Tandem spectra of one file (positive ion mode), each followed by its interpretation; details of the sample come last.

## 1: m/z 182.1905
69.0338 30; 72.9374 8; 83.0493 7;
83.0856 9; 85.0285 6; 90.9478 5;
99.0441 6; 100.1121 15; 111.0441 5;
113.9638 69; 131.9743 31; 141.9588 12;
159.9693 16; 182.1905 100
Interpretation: Tentative composition C12H24N+. Some main peaks are unassigned, so the spectrum may be mixed. Eluted at 127 s.

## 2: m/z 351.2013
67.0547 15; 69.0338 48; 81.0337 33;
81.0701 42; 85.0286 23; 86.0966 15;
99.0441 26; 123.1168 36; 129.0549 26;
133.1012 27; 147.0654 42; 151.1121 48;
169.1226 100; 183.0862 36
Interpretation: Low-mass fragments fit 169.1226 C10H17O2+, 151.1121 C10H15O+, 133.1012 C10H13+, 129.0549 C6H9O3+, 123.1168 C9H15+, 86.0966 C5H12N+, 85.0286 C4H5O2+, 81.0701 C6H9+, 81.0337 C5H5O+, 69.0338 C4H5O+, 67.0547 C5H7+. Eluted at 126 s.

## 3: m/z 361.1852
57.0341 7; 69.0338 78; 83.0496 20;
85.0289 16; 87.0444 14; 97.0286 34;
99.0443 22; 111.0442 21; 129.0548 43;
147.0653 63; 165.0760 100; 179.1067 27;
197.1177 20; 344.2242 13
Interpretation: Tentative composition C17H29O8+. Eluted at 149 s.
Peak formulas, by exact mass: 57.0341 C3H5O+; 69.0338 C4H5O+; 83.0496 C5H7O+; 85.0289 C4H5O2+; 87.0444 C4H7O2+; 97.0286 C5H5O2+; 99.0443 C5H7O2+; 111.0442 C6H7O2+; 129.0548 C6H9O3+; 147.0653 C6H11O4+; 165.0760 C6H13O5+; 179.1067 C11H15O2+; 197.1177 C11H17O3+

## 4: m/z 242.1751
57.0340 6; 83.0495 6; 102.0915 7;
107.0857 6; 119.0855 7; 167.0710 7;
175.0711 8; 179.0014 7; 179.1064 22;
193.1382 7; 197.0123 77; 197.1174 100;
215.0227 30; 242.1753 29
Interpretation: Likely formula C13H20O3 ([M+NH4]+, ion C13H24NO3+). Eluted at 132 s.
Peak formulas, by exact mass: 57.0340 C3H5O+; 83.0495 C5H7O+; 107.0857 C8H11+; 119.0855 C9H11+; 179.1064 C11H15O2+ loss of C2H9NO; 197.1174 C11H17O3+ loss of C2H7N; 242.1753 C13H24NO3+ precursor

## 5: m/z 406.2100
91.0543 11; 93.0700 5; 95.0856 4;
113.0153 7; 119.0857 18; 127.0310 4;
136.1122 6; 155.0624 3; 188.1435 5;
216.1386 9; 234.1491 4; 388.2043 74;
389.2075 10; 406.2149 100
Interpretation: Low-mass fragments fit 136.1122 C9H14N+, 119.0857 C9H11+, 95.0856 C7H11+, 93.0700 C7H9+, 91.0543 C7H7+. Eluted at 146 s.

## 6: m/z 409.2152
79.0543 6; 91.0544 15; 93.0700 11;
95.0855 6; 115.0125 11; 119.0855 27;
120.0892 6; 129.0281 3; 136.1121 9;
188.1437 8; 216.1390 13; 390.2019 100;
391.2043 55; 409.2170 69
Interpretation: Mass differences fit H2O to 391.2043. Low-mass fragments fit 136.1121 C9H14N+, 119.0855 C9H11+, 95.0855 C7H11+, 93.0700 C7H9+, 91.0544 C7H7+, 79.0543 C6H7+. Eluted at 146 s.

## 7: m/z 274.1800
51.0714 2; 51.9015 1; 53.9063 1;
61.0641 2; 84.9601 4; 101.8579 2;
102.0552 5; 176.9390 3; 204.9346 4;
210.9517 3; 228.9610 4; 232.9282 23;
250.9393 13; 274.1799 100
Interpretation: The ion is C17H24NO2+. A better scan would help confirm this. Eluted at 128 s.

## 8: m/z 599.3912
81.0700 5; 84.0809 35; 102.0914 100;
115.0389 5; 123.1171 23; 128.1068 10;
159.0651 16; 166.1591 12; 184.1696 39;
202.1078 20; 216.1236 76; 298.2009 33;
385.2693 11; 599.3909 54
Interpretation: Low-mass fragments fit 166.1591 C11H20N+, 123.1171 C9H15+, 115.0389 C5H7O3+, 84.0809 C5H10N+, 81.0700 C6H9+. Candidate ion formulas, none certain: C31H55N2O9+ 0.26. Eluted at 141 s.

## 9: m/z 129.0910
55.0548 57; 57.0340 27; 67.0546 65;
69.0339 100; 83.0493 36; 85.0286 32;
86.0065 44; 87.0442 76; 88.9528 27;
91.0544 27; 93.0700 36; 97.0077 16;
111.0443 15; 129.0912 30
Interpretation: Likely formula C7H12O2 ([M+H]+, ion C7H13O2+). Eluted at 149 s.
Peak formulas, by exact mass: 55.0548 C4H7+ loss of C3H6O2; 57.0340 C3H5O+ loss of C4H8O; 67.0546 C5H7+ loss of C2H6O2; 69.0339 C4H5O+ loss of C3H8O; 83.0493 C5H7O+ loss of C2H6O; 85.0286 C4H5O2+ loss of C3H8; 87.0442 C4H7O2+ loss of C3H6; 93.0700 C7H9+ loss of 2 H2O; 129.0912 C7H13O2+ precursor

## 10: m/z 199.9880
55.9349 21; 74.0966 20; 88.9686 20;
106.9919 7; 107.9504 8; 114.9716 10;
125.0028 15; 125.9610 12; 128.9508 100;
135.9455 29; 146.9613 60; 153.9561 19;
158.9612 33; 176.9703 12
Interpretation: Reads as inorganic or metal-containing ion. Eluted at 142 s.

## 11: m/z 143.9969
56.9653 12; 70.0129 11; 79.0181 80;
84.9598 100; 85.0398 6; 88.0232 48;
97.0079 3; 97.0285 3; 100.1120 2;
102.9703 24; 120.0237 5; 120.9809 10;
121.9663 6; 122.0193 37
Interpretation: Low-mass fragments fit 79.0181 C5H3O+. Eluted at 127 s.

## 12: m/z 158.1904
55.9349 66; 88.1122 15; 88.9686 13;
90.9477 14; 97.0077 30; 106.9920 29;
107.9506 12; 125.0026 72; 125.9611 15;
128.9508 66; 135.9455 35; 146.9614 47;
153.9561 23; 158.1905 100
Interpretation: The ion is C10H24N+. A better scan would help confirm this. Some main peaks are unassigned, so the spectrum may be mixed. Eluted at 141 s.

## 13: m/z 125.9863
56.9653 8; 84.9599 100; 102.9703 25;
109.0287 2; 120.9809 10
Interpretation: Probably not a sample metabolite as such: calcium adduct ion, CaC3H4NO2+. Eluted at 144 s.

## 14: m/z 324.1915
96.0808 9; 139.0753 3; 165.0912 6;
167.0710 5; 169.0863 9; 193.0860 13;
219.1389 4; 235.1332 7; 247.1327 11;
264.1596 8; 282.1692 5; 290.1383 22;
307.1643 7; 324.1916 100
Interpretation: Mass differences fit NH3 to 307.1643. Candidate ion formulas, none certain: C16H26N3O4+ 0.93. The first would be C16H25N3O4 as [M+H]+. If C16H26N3O4+: peaks explained: 307.1643 C16H23N2O4+, 282.1692 C15H24NO4+, 264.1596 C15H22NO3+, 247.1327 C15H19O3+, 235.1332 C14H19O3+, 219.1389 C14H19O2+, 193.0860 C11H13O3+, 169.0863 C9H13O3+, 167.0710 C9H11O3+, 165.0912 C10H13O2+, 139.0753 C8H11O2+, 96.0808 C6H10N+. Eluted at 138 s.

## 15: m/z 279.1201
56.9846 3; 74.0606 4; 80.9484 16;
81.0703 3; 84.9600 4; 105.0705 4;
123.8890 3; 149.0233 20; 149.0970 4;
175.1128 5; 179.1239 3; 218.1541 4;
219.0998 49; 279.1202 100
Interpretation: Tentative composition C13H20NaO5+. Eluted at 131 s.
Peak formulas, by exact mass: 81.0703 C6H9+; 105.0705 C8H9+; 149.0233 C8H5O3+; 149.0970 C10H13O+; 175.1128 C12H15O+; 219.0998 C11H16NaO3+ loss of C2H4O2; 279.1202 C13H20NaO5+ precursor

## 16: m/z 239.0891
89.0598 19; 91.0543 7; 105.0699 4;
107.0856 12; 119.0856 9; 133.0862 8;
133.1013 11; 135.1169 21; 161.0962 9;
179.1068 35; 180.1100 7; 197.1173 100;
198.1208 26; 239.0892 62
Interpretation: The ion is C10H16NaO5+. Another ion of the same compound would help confirm this. Some main peaks are unassigned, so the spectrum may be mixed. Eluted at 124 s.

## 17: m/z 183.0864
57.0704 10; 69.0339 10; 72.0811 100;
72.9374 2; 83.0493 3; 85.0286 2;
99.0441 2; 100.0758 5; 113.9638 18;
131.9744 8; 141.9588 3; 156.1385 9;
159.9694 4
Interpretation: The ion is C6H15O6+. A better scan would help confirm this. Some main peaks are unassigned, so the spectrum may be mixed. Eluted at 148 s.

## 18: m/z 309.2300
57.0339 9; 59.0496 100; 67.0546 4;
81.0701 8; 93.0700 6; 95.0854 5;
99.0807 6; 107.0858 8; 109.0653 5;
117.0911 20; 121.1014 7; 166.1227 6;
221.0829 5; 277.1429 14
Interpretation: Low-mass fragments fit 121.1014 C9H13+, 109.0653 C7H9O+, 107.0858 C8H11+, 99.0807 C6H11O+, 93.0700 C7H9+, 81.0701 C6H9+, 59.0496 C3H7O+, 57.0339 C3H5O+. Candidate ion formulas, none certain: C16H29N4O2+ 0.08. Eluted at 149 s.

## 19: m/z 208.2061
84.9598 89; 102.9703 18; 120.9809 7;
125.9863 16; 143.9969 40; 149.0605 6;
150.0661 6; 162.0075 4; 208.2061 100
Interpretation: Tentative composition C14H26N+. Another ion of the same compound would help confirm this. Some main peaks are unassigned, so the spectrum may be mixed. Eluted at 140 s.

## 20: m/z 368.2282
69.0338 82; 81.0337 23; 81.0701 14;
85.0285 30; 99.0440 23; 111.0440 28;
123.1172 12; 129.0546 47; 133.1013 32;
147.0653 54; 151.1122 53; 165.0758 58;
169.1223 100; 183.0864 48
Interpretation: Tentative composition C16H34NO8+. Eluted at 125 s.
Peak formulas, by exact mass: 69.0338 C4H5O+; 81.0337 C5H5O+; 81.0701 C6H9+; 85.0285 C4H5O2+; 99.0440 C5H7O2+; 111.0440 C6H7O2+; 123.1172 C9H15+; 129.0546 C6H9O3+; 133.1013 C10H13+; 147.0653 C6H11O4+; 151.1122 C10H15O+; 165.0758 C6H13O5+; 169.1223 C10H17O2+; 183.0864 C6H15O6+

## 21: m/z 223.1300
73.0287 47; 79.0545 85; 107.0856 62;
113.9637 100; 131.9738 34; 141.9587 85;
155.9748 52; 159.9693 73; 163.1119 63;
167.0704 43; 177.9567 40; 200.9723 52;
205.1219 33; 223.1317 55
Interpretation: Tentative composition C11H20NaO3+. Another ion of the same compound would help confirm this. Some main peaks are unassigned, so the spectrum may be mixed. Eluted at 145 s.

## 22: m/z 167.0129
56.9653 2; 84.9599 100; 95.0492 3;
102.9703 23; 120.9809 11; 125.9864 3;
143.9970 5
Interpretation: Reads as inorganic or metal-containing ion. Eluted at 150 s.

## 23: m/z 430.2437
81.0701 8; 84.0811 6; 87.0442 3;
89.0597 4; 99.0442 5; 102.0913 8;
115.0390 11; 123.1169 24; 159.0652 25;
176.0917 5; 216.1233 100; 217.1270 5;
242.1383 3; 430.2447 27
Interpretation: [M+H]+ of C21H35NO8, probably COC(=O)CCC(=O)OCCN1C(C)(C)CC(OC(=O)CCC(=O)OC)CC1(C)C. Likely class: Carboxylic acids and derivatives. Eluted at 135 s.
Possible structures for C21H35NO8 [M+H]+ (probability): COC(=O)CCC(=O)OCCN1C(C)(C)CC(OC(=O)CCC(=O)OC)CC1(C)C (78%); something else (22%)
Peak formulas, by exact mass: 81.0701 C6H9+; 84.0811 C5H10N+ tetrahydropyridinium (piperidine type); 89.0597 C4H9O2+ from *CCC(=O)OC; 99.0442 C5H7O2+; 102.0913 C5H12NO+; 115.0390 C5H7O3+ from *C(=O)CCC(=O)OC; 123.1169 C9H15+; 159.0652 C7H11O4+ from *CCOC(=O)CCC(=O)OC; 176.0917 C7H14NO4+; 216.1233 C10H18NO4+; 430.2447 C21H36NO8+ precursor

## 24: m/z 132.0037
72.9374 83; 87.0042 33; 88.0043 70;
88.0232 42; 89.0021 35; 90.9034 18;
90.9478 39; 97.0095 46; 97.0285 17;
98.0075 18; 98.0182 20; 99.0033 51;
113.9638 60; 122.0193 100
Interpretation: Not annotated. Eluted at 129 s.

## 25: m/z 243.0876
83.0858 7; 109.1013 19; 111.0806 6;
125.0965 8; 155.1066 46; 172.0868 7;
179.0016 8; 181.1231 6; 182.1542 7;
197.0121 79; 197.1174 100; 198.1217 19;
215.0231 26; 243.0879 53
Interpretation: The ion is C12H11N4O2+. A better scan would help confirm this. Some main peaks are unassigned, so the spectrum may be mixed. Eluted at 140 s.

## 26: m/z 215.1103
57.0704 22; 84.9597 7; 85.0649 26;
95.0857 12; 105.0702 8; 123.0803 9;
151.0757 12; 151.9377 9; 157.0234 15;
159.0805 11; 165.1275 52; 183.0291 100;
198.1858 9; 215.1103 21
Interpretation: The ion is C11H19O2S+. A better scan would help confirm this. Eluted at 148 s.

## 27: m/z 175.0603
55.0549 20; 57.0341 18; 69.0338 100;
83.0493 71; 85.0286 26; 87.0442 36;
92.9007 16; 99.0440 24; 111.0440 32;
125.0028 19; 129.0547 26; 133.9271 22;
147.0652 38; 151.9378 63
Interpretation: Likely formula C7H10O5 ([M+H]+, ion C7H11O5+). Eluted at 145 s.
Possible structures (probability): O=COC1COC2C(O)COC12 as [M+H]+ (41%); [2-(3,4-dihydroxyoxolan-2-yl)-2-hydroxyethyl] formate, O=COCC(O)C1OCC(O)C1O as [M+H-H2O]+ (6%); 3,5,10,11-tetraoxatricyclo[6.2.1.02,6]undecan-7-ol, OC1C2COC(O2)C2OCOC12 as [M+H]+ (6%); something else (47%)
Peak formulas, by exact mass: 55.0549 C4H7+; 57.0341 C3H5O+; 69.0338 C4H5O+; 83.0493 C5H7O+ loss of C2H4O4; 85.0286 C4H5O2+ loss of C3H6O3; 87.0442 C4H7O2+ loss of C3H4O3; 99.0440 C5H7O2+ loss of C2H4O3; 111.0440 C6H7O2+ loss of CH2O2 + H2O; 129.0547 C6H9O3+ loss of CH2O2; 147.0652 C6H11O4+ loss of CO

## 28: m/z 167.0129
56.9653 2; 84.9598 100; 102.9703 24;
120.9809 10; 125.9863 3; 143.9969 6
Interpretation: Reads as inorganic or metal-containing ion. Eluted at 128 s.

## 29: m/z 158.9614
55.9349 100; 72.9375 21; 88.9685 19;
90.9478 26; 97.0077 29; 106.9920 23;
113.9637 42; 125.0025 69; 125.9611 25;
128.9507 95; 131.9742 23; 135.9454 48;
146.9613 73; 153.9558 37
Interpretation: Reads as inorganic or metal-containing ion. Eluted at 140 s.

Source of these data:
Source given for the study: environmental samples
MS platform: Q Exactive
Preparation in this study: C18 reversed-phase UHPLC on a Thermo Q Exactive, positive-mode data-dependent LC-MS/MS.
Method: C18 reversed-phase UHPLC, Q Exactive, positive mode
Title: EMP 500 Metabolomics
Accession: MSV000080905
